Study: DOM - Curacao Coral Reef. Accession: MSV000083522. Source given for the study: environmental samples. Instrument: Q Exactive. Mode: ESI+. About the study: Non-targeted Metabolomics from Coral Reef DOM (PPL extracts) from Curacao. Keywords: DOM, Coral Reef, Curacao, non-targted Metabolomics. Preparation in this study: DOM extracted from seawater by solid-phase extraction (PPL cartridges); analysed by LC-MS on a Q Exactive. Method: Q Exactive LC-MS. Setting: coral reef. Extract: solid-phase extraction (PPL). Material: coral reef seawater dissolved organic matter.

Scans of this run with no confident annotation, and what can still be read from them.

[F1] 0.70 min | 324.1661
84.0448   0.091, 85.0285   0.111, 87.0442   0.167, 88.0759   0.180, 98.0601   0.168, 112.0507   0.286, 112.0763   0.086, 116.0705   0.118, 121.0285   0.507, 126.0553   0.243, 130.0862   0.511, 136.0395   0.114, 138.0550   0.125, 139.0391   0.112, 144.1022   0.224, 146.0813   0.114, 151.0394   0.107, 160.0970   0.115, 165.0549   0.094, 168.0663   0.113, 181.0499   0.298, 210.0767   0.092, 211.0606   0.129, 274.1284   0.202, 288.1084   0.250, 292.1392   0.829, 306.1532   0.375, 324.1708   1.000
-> Losses from the precursor: CH4O to 292.1392, C6H12O6 to 144.1022. Low-mass fragments fit 160.0970 C7H14NO3+, 146.0813 C6H12NO3+, 144.1022 C7H14NO2+, 130.0862 C6H12NO2+, 116.0705 C5H10NO2+, 112.0763 C6H10NO+, 112.0507 C4H6N3O+, 98.0601 C5H8NO+, 88.0759 C4H10NO+, 87.0442 C4H7O2+, 85.0285 C4H5O2+, 84.0448 C4H6NO+.

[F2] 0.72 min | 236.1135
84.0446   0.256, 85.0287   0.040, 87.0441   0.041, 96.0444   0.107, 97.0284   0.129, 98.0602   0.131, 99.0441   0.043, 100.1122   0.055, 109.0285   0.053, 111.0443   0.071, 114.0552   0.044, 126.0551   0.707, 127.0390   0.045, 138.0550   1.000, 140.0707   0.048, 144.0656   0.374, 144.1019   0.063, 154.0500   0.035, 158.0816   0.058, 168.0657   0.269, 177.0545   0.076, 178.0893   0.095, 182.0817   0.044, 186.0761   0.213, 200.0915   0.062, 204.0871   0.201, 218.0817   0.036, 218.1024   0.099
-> Likely Methyl 2-acetamido-2-deoxy-glucopyranoside, COC1OC(CO)C(O)C(O)C1NC(C)=O or a close isomer (C9H17NO6, [M+H]+). Class: Organooxygen compounds. Confidence 0.77.
Fragment ions: 84.0446 C4H6NO+; 87.0441 C4H7O2+; 96.0444 C5H6NO+; 97.0284 C5H5O2+; 98.0602 C5H8NO+; 99.0441 C5H7O2+; 100.1122 C6H14N+; 109.0285 C6H5O2+; 111.0443 C6H7O2+; 114.0552 C5H8NO2+; 126.0551 C6H8NO2+; 127.0390 C6H7O3+; 138.0550 C7H8NO2+ loss of C2H10O4; 140.0707 C7H10NO2+ loss of C2H8O4; 144.0656 C6H10NO3+ loss of C3H8O3; 144.1019 C7H14NO2+ loss of C2H4O4; 158.0816 C7H12NO3+ loss of C2H6O3; 168.0657 C8H10NO3+ loss of CH8O3; 182.0817 C9H12NO3+ loss of 3 H2O; 186.0761 C8H12NO4+ loss of CH6O2; 200.0915 C9H14NO4+ loss of 2 H2O; 204.0871 C8H14NO5+ loss of CH4O; 218.1024 C9H16NO5+ loss of H2O

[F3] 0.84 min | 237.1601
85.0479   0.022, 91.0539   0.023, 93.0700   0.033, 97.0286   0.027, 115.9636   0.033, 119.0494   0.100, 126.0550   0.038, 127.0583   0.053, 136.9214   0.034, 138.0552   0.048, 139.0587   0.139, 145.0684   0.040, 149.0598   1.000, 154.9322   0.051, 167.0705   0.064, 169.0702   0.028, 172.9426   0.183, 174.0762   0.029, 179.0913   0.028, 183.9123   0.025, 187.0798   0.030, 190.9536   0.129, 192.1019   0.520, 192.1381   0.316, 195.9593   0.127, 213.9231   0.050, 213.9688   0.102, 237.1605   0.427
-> Likely formula C13H20N2O2 ([M+H]+, ion C13H21N2O2+). Confidence 0.84.
Possible structures for C13H20N2O2 [M+H]+ (probability): 3,5-bis[(dimethylamino)methyl]-4-hydroxybenzaldehyde, CN(C)Cc1cc(C=O)cc(CN(C)C)c1O: 24%; 3,5-bis[(dimethylamino)methyl]benzoic acid, CN(C)Cc1cc(CN(C)C)cc(C(=O)O)c1: 6%; not listed: 70%
Fragment ions: 119.0494 C8H7O+; 138.0552 C7H8NO2+ loss of C6H13N; 149.0598 C9H9O2+ loss of C4H12N2; 192.1019 C11H14NO2+ loss of C2H7N; 192.1381 C12H18NO+ loss of CH3NO; 237.1605 C13H21N2O2+ precursor

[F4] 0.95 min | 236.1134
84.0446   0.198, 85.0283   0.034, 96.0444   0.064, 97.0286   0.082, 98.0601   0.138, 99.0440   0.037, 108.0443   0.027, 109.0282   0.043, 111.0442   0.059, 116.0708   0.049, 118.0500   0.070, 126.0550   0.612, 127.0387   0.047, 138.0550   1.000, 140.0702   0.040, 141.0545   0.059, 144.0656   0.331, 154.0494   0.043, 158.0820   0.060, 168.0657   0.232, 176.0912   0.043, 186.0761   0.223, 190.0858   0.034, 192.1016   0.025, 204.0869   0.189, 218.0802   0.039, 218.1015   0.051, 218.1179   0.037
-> Likely Methyl 2-acetamido-2-deoxy-glucopyranoside, COC1OC(CO)C(O)C(O)C1NC(C)=O or a close isomer (C9H17NO6, [M+H]+). Class: Organooxygen compounds. Confidence 0.77.
Fragment ions: 84.0446 C4H6NO+; 96.0444 C5H6NO+; 97.0286 C5H5O2+; 98.0601 C5H8NO+; 109.0282 C6H5O2+; 111.0442 C6H7O2+; 116.0708 C5H10NO2+; 118.0500 C4H8NO3+; 126.0550 C6H8NO2+; 127.0387 C6H7O3+; 138.0550 C7H8NO2+ loss of C2H10O4; 140.0702 C7H10NO2+ loss of C2H8O4; 141.0545 C7H9O3+ loss of C2H9NO3; 144.0656 C6H10NO3+ loss of C3H8O3; 154.0494 C7H8NO3+ loss of C2H10O3; 158.0820 C7H12NO3+ loss of C2H6O3; 168.0657 C8H10NO3+ loss of CH8O3; 176.0912 C7H14NO4+ loss of C2H4O2; 186.0761 C8H12NO4+ loss of CH6O2; 204.0869 C8H14NO5+ loss of CH4O

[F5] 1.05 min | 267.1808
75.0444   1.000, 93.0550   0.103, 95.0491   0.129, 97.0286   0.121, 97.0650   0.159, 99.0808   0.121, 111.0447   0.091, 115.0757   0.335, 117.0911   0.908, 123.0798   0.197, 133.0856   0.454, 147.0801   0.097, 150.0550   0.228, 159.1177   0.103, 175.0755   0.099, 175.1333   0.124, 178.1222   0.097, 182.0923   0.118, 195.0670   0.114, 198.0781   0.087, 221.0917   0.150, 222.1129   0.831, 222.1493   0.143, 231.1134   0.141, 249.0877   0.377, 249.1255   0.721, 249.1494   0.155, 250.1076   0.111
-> Ion formula probably C12H27O6+. Confidence 0.72.
Possible structures for C12H26O6 [M+H]+ (probability): CC(CO)OCC(C)OCC(C)OCC(O)CO: 16%; 3-[2-[2-(2-hydroxypropoxy)propoxy]propoxy]propane-1,2-diol, CC(O)COC(C)COC(C)COCC(O)CO: 14%; not listed: 70%
Fragment ions: 75.0444 C3H7O2+; 93.0550 C3H9O3+; 95.0491 C6H7O+; 97.0286 C5H5O2+; 97.0650 C6H9O+; 99.0808 C6H11O+; 111.0447 C6H7O2+; 115.0757 C6H11O2+; 117.0911 C6H13O2+; 123.0798 C8H11O+; 133.0856 C6H13O3+; 175.1333 C9H19O3+ loss of C3H8O3

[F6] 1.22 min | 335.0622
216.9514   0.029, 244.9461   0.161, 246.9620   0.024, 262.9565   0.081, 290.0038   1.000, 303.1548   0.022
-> Losses from the precursor: C2H7N to 290.0038. Candidate ion formulas, none certain: C16H16ClN2O2S+ 0.33; C9H17N2NaO8P+ 0.10.

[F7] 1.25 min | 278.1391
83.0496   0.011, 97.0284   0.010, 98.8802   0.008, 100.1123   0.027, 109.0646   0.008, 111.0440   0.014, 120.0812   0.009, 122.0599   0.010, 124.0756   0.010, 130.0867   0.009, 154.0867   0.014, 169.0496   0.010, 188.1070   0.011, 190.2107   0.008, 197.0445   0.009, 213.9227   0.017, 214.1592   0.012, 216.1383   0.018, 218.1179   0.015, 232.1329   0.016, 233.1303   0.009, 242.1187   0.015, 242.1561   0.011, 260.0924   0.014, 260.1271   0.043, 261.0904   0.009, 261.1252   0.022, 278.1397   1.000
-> Composition C15H20NO4+; not identified further. Confidence 0.99.
Fragment ions: 83.0496 C5H7O+; 97.0284 C5H5O2+; 100.1123 C6H14N+; 109.0646 C7H9O+; 111.0440 C6H7O2+; 120.0812 C8H10N+; 122.0599 C7H8NO+; 124.0756 C7H10NO+; 130.0867 C6H12NO2+; 154.0867 C8H12NO2+; 169.0496 C8H9O4+; 188.1070 C12H14NO+ loss of C3H6O3; 216.1383 C14H18NO+ loss of CH2O3; 218.1179 C13H16NO2+ loss of C2H4O2; 232.1329 C14H18NO2+ loss of CH2O2; 242.1187 C15H16NO2+ loss of 2 H2O; 278.1397 C15H20NO4+ precursor

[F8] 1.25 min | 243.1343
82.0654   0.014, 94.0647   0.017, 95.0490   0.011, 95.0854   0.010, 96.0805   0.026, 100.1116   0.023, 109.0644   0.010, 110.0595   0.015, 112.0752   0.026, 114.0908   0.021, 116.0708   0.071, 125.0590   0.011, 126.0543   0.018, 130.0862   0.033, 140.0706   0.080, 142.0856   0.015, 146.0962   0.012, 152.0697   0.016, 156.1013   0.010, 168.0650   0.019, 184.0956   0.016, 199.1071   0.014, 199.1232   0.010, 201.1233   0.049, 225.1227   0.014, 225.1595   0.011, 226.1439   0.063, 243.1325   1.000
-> Losses from the precursor: H2O to 225.1227, C2H2O to 201.1233, C3H9NO2 to 152.0697, C5H7NO3 to 114.0908. Low-mass fragments fit 140.0706 C7H10NO2+, 130.0862 C6H12NO2+, 116.0708 C5H10NO2+, 100.1116 C6H14N+, 96.0805 C6H10N+, 95.0854 C7H11+, 95.0490 C6H7O+, 94.0647 C6H8N+, 82.0654 C5H8N+.

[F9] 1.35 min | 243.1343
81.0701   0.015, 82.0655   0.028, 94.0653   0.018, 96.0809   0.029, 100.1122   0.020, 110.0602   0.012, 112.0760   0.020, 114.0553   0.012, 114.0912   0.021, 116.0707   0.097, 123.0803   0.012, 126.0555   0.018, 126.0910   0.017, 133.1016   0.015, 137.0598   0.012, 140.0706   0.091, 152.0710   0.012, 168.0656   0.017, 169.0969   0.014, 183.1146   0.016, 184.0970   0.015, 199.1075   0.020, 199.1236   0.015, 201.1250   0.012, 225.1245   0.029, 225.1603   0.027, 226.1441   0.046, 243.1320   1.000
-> Losses from the precursor: H2O to 225.1245, C3H9NO2 to 152.0710, C5H7NO3 to 114.0912. Low-mass fragments fit 168.0656 C8H10NO3+, 152.0710 C8H10NO2+, 140.0706 C7H10NO2+, 133.1016 C10H13+, 126.0555 C6H8NO2+, 123.0803 C8H11O+, 116.0707 C5H10NO2+, 114.0912 C6H12NO+, 114.0553 C5H8NO2+, 112.0760 C6H10NO+, 110.0602 C6H8NO+, 100.1122 C6H14N+, 96.0809 C6H10N+, 94.0653 C6H8N+, 82.0655 C5H8N+, 81.0701 C6H9+.

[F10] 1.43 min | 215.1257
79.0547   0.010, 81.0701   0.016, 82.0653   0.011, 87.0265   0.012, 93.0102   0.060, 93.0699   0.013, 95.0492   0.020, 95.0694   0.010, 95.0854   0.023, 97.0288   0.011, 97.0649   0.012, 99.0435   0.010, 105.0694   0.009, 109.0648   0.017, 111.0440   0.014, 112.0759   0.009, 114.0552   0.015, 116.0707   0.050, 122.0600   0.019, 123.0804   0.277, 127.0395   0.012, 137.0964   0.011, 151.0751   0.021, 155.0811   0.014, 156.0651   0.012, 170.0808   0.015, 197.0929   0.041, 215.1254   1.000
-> Low-mass fragments fit 95.0854 C7H11+.

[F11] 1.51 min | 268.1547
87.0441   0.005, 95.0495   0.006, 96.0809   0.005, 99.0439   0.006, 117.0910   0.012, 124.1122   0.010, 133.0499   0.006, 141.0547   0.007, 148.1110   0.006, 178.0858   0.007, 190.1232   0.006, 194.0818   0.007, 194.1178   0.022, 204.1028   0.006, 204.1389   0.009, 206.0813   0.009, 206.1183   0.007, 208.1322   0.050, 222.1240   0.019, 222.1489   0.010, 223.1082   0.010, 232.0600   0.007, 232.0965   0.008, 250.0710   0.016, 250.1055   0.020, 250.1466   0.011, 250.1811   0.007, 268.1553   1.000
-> Ion formula probably C14H22NO4+.

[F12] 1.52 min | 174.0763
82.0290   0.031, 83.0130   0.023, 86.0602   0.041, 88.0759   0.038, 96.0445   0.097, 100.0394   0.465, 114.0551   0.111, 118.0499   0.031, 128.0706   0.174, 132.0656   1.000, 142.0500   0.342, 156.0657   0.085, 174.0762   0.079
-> Likely formula C7H11NO4 ([M+H]+, ion C7H12NO4+). Confidence 0.90.
Fragment ions: 86.0602 C4H8NO+ loss of C3H4O3; 96.0445 C5H6NO+ loss of C2H6O3; 100.0394 C4H6NO2+ loss of C3H6O2; 114.0551 C5H8NO2+ loss of C2H4O2; 128.0706 C6H10NO2+ loss of CH2O2; 132.0656 C5H10NO3+ loss of C2H2O; 142.0500 C6H8NO3+ loss of CH4O; 156.0657 C7H10NO3+ loss of H2O; 174.0762 C7H12NO4+ precursor

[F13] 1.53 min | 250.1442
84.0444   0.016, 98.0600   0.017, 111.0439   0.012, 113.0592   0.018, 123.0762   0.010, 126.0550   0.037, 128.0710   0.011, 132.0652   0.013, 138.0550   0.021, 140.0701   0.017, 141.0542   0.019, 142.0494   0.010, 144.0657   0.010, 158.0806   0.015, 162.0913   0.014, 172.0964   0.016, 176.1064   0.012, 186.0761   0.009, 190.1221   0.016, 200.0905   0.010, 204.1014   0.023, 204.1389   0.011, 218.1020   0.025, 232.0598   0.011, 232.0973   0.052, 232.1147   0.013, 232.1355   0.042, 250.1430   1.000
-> Composition C14H20NO3+; not identified further. Confidence 0.90.
Fragment ions: 84.0444 C4H6NO+; 98.0600 C5H8NO+; 111.0439 C6H7O2+; 113.0592 C6H9O2+; 126.0550 C6H8NO2+; 128.0710 C6H10NO2+; 132.0652 C5H10NO3+; 138.0550 C7H8NO2+; 140.0701 C7H10NO2+; 141.0542 C7H9O3+; 142.0494 C6H8NO3+; 144.0657 C6H10NO3+; 158.0806 C7H12NO3+ loss of C7H8; 162.0913 C10H12NO+ loss of C4H8O2; 172.0964 C8H14NO3+ loss of C6H6; 176.1064 C11H14NO+ loss of C3H6O2; 190.1221 C12H16NO+ loss of C2H4O2; 204.1014 C12H14NO2+ loss of C2H6O; 204.1389 C13H18NO+ loss of CH2O2; 250.1430 C14H20NO3+ precursor

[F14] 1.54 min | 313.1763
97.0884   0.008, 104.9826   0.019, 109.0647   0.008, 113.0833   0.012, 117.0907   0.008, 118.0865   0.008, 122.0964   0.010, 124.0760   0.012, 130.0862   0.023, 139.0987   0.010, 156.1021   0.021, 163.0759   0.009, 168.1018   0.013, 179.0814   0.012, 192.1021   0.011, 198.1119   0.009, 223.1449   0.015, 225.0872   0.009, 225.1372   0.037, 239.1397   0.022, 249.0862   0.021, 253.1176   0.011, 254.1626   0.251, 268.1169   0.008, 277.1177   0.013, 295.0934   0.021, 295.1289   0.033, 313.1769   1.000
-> Ion formula probably C15H25N2O5+. Confidence 0.75.
Fragment ions: 104.9826 C2HO5+; 124.0760 C7H10NO+; 130.0862 C6H12NO2+; 156.1021 C8H14NO2+; 168.1018 C9H14NO2+; 179.0814 C9H11N2O2+; 192.1021 C11H14NO2+; 223.1449 C12H19N2O2+ loss of C3H6O3; 239.1397 C12H19N2O3+ loss of C3H6O2; 253.1176 C12H17N2O4+ loss of C3H8O; 254.1626 C13H22N2O3+•; 313.1769 C15H25N2O5+ precursor

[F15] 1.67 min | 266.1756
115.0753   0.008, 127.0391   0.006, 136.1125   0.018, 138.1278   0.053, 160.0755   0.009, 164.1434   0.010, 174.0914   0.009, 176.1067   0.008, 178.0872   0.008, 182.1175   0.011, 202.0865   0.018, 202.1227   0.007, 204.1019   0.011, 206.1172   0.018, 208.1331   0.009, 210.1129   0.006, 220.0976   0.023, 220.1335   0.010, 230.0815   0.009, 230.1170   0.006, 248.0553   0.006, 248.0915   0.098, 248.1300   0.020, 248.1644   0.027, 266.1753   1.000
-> Composition C15H24NO3+; not identified further. A better scan would help confirm this. Confidence 0.91.
Fragment ions: 115.0753 C6H11O2+; 127.0391 C6H7O3+; 136.1125 C9H14N+; 138.1278 C9H16N+; 164.1434 C11H18N+; 176.1067 C11H14NO+ loss of C4H10O2; 178.0872 C10H12NO2+ loss of C5H12O; 182.1175 C10H16NO2+ loss of C5H8O; 202.1227 C13H16NO+ loss of C2H8O2; 204.1019 C12H14NO2+ loss of C3H10O; 206.1172 C12H16NO2+ loss of C3H8O; 208.1331 C12H18NO2+ loss of C3H6O; 210.1129 C11H16NO3+ loss of C4H8; 220.1335 C13H18NO2+ loss of C2H6O; 248.1644 C15H22NO2+ loss of H2O; 266.1753 C15H24NO3+ precursor
